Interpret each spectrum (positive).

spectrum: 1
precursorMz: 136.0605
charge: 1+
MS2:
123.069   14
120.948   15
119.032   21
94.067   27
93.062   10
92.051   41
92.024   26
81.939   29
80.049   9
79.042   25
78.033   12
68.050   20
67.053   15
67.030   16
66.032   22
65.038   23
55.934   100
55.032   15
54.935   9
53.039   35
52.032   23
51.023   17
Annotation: Best ion formula, uncertain: C5H6N5+. Much of the strong signal is not assigned to this ion. Retention time: 0.5 min.

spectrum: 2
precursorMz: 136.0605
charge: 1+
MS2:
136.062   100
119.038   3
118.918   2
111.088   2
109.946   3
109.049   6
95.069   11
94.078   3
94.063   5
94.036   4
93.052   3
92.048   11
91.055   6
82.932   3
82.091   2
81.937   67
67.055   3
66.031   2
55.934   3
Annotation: Ion formula C5H6N5+; adduct and structure open. This scan alone may not settle the call. Retention time: 0.5 min.

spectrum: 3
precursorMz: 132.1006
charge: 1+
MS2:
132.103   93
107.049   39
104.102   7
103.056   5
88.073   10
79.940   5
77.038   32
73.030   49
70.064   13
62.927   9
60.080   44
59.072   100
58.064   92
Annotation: Ion formula C6H14NO2+; adduct and structure open. This scan alone may not settle the call. Confidence 0.98. Retention time: 0.3 min.
Structure candidates, most likely first: 30% Beta-alanine betaine, C[N+](C)(C)CCC(=O)[O-] as [M+H]+ | 3% (2-hydroxy-3-oxopropyl)-trimethylazanium, C[N+](C)(C)CC(O)C=O as [M]+ | 67% other
Annotated peaks: 58.064: C3H8N+ loss of C3H6O2 | 60.080: C3H10N+ loss of C3H4O2 | 70.064: C4H8N+ loss of C2H6O2 | 132.103: C6H14NO2+ precursor

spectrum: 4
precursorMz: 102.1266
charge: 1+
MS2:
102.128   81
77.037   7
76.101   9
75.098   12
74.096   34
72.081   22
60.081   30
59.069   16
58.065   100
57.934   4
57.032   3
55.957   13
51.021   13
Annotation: [M+H]+ of C6H15N; best candidate, uncertain: Triethylamine, CCN(CC)CC. This scan alone may not settle the call. Confidence 0.57. Retention time: 0.4 min.
Structure candidates for C6H15N [M+H]+, most likely first: 57% Triethylamine, CCN(CC)CC | 43% other
Annotated peaks: 58.065: C3H8N+ loss of C3H8 | 60.081: C3H10N+ loss of C3H6 | 72.081: C4H10N+ loss of C2H6 | 74.096: C4H12N+ loss of C2H4 | 102.128: C6H16N+ precursor

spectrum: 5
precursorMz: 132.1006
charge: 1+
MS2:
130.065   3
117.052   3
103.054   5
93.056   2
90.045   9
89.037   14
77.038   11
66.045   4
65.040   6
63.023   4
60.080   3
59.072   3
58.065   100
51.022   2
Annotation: Ion C6H14NO2+, likely [M+H]+ of C6H13NO2; structure open. Confidence 0.70. Retention time: 0.5 min.
Structure candidates, most likely first: 28% Alanine betaine, CC(C(=O)[O-])[N+](C)(C)C as [M+H]+ | 7% (2-methoxy-2-oxoethyl)-trimethylazanium, COC(=O)C[N+](C)(C)C as [M]+ | 4% Beta-alanine betaine, C[N+](C)(C)CCC(=O)[O-] as [M+H]+ | 4% (3-hydroxy-2-oxopropyl)-trimethylazanium, C[N+](C)(C)CC(=O)CO as [M]+ | 57% other
Annotated peaks: 58.065: C3H8N+ loss of C3H6O2

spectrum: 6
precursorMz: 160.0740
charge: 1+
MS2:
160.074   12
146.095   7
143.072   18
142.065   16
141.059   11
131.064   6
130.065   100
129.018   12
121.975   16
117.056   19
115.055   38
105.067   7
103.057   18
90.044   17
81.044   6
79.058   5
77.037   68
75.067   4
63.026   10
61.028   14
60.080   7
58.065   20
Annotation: [M+H]+ of C10H9NO; best candidate, uncertain: quinolin-4-ylmethanol, OCc1ccnc2ccccc12. This scan alone may not settle the call. Confidence 0.56. Retention time: 0.5 min.
Structure candidates for C10H9NO [M+H]+, most likely first: 56% quinolin-4-ylmethanol, OCc1ccnc2ccccc12 | 44% other
Annotated peaks: 77.037: C6H5+ loss of C4H5NO | 115.055: C9H7+ loss of CH3NO | 130.065: C9H8N+ loss of CH2O | 142.065: C10H8N+ loss of H2O | 160.074: C10H10NO+ precursor

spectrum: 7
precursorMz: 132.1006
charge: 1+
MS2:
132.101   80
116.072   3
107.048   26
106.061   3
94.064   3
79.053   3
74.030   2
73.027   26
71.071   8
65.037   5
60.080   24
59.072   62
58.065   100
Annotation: Ion C6H14NO2+, likely [M+H]+ of C6H13NO2; structure open. Confidence 0.89. Retention time: 0.6 min.
Structure candidates for C6H13NO2 [M+H]+, most likely first: 55% Beta-alanine betaine, C[N+](C)(C)CCC(=O)[O-] | 45% other
Annotated peaks: 58.065: C3H8N+ loss of C3H6O2 | 60.080: C3H10N+ loss of C3H4O2 | 65.037: C5H5+ loss of CH9NO2 | 73.027: C3H5O2+ loss of C3H9N | 132.101: C6H14NO2+ precursor

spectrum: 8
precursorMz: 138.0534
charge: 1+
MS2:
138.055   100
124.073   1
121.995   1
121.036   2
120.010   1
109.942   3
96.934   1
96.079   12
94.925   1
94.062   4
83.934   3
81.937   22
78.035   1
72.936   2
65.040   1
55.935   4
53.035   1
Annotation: Ion formula C7H8NO2+; adduct and structure open. This scan alone may not settle the call. Retention time: 0.6 min.

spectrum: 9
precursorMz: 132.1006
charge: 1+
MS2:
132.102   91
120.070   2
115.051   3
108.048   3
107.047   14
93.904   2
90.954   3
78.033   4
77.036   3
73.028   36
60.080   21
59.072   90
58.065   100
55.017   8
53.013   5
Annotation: Ion C6H14NO2+, likely [M+H]+ of C6H13NO2; structure open. Confidence 0.90. Retention time: 0.6 min.
Structure candidates for C6H13NO2 [M+H]+, most likely first: 55% Beta-alanine betaine, C[N+](C)(C)CCC(=O)[O-] | 45% other
Annotated peaks: 55.017: C3H3O+ loss of C3H11NO | 58.065: C3H8N+ loss of C3H6O2 | 60.080: C3H10N+ loss of C3H4O2 | 73.028: C3H5O2+ loss of C3H9N | 132.102: C6H14NO2+ precursor

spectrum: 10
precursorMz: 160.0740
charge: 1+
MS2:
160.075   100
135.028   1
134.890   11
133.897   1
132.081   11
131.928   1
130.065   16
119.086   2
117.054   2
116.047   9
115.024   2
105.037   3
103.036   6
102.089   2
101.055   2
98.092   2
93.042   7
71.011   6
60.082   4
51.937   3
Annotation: Best ion formula, uncertain: C10H10NO+. This scan alone may not settle the call. Retention time: 0.6 min.

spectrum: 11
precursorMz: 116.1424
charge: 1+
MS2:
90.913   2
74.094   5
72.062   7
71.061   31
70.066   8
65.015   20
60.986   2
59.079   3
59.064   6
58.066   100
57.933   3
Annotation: Ion C7H18N+, likely [M+H]+ of C7H17N; structure open. Confidence 0.85. Retention time: 0.4 min.
Structure candidates for C7H17N [M+H]+, most likely first: 44% Tuaminoheptane, CCCCCC(C)N | 5% Heptylamine, CCCCCCCN | 5% Methylhexanamine, CCC(C)CC(C)N | 46% other
Annotated peaks: 58.066: C3H8N+ loss of C4H10

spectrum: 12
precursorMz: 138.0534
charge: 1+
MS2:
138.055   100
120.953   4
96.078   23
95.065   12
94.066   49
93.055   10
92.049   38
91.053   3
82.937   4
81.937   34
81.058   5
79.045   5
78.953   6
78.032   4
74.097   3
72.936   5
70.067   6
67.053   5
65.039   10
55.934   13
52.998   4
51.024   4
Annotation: Ion formula C7H8NO2+; adduct and structure open. Retention time: 0.6 min.

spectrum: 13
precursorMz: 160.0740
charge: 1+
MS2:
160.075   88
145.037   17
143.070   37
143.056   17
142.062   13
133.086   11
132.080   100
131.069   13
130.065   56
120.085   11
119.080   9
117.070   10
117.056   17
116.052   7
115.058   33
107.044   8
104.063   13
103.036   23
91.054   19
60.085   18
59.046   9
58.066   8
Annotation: [M+H]+ of C10H9NO; best candidate, uncertain: quinolin-4-ylmethanol, OCc1ccnc2ccccc12. This scan alone may not settle the call. Confidence 0.53. Retention time: 0.5 min.
Structure candidates for C10H9NO [M+H]+, most likely first: 53% quinolin-4-ylmethanol, OCc1ccnc2ccccc12 | 47% other
Annotated peaks: 91.054: C7H7+ loss of C3H3NO | 117.070: C9H9+ loss of HNCO | 130.065: C9H8N+ loss of CH2O | 132.080: C9H10N+ loss of CO | 160.075: C10H10NO+ precursor

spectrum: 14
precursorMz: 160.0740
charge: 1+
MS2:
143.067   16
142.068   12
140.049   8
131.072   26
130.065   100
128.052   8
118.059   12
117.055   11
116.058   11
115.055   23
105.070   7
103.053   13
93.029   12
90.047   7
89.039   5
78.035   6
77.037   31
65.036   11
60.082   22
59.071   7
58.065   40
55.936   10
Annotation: [M+H]+ of C10H9NO; a weak lead is Indole-3-acetaldehyde, O=CCc1c[nH]c2ccccc12 or something close to it. Confidence 0.61. Retention time: 0.6 min.
Structure candidates for C10H9NO [M+H]+, most likely first: 46% Indole-3-acetaldehyde, O=CCc1c[nH]c2ccccc12 | 54% other
Annotated peaks: 77.037: C6H5+ loss of C4H5NO | 78.035: C5H4N+ loss of C5H6O | 89.039: C7H5+ loss of C3H5NO | 103.053: C8H7+ loss of C2H3NO | 105.070: C8H9+ loss of C2HNO | 115.055: C9H7+ loss of CH3NO | 130.065: C9H8N+ loss of CH2O

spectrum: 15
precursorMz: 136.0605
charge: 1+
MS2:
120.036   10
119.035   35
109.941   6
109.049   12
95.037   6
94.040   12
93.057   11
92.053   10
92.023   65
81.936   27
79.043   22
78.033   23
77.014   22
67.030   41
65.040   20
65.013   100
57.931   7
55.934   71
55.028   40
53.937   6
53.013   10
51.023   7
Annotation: Ion formula C5H6N5+; adduct and structure open. This scan alone may not settle the call. Confidence 0.97. Retention time: 0.4 min.
Annotated peaks: 53.013: C2HN2+ loss of C3H5N3 | 55.028: C2H3N2+ loss of C3H3N3 | 65.013: C3HN2+ loss of C2H5N3 | 67.030: C3H3N2+ loss of C2H3N3 | 77.014: C4HN2+ loss of CH5N3 | 92.023: C4H2N3+ loss of CH4N2 | 94.040: C4H4N3+ loss of CH2N2 | 119.035: C5H3N4+ loss of NH3

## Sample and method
Species: Antarctic bacteria
Instrument: Agilent QTOF
Preparation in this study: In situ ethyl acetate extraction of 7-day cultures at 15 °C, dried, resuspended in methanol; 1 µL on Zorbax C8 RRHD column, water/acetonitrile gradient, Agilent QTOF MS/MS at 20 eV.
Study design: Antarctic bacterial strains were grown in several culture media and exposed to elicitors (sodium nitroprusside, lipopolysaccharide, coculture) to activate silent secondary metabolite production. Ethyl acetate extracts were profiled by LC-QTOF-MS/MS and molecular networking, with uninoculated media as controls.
Treatment: sodium nitroprusside (SNP)
Study: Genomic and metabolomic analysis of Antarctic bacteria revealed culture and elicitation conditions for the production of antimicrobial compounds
Keywords: Metabolome, Antarctic, Bacteria
MassIVE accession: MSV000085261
